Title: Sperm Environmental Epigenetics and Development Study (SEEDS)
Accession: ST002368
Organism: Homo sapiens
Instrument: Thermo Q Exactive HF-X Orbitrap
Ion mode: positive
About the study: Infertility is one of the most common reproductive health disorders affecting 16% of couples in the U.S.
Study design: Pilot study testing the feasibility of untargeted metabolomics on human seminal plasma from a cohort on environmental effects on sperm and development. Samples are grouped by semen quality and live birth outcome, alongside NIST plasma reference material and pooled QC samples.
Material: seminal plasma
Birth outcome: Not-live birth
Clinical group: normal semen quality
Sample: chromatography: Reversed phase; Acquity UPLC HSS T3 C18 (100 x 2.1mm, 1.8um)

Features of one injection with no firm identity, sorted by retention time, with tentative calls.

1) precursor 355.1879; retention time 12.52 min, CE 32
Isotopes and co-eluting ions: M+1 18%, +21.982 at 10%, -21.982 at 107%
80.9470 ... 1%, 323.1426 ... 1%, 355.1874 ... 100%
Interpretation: Composition C20H28NaO4+; not identified further. This scan alone may not settle the call.

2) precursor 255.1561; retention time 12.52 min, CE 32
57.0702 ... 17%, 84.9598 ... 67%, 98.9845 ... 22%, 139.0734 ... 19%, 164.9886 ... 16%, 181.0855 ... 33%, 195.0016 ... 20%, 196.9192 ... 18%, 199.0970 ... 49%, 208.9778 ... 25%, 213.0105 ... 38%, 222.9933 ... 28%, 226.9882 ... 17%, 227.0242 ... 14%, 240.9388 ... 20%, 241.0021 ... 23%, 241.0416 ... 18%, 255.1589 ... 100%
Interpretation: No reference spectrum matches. No confident formula. Fragments with one fitting formula: 57.0702 C4H9+. The spectrum may be mixed.

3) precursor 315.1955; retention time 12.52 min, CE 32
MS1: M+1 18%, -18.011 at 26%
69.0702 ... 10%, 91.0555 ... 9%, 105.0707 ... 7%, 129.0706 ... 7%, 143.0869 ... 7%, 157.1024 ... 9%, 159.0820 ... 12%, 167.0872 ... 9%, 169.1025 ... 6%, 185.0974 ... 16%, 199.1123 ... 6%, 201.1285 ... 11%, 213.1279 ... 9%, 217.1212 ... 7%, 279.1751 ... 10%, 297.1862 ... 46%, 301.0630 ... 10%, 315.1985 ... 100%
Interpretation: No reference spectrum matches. No confident formula. Neutral losses: H2O to 297.1862, 2 H2O to 279.1751. Fragments with one fitting formula: 69.0702 C5H9+.
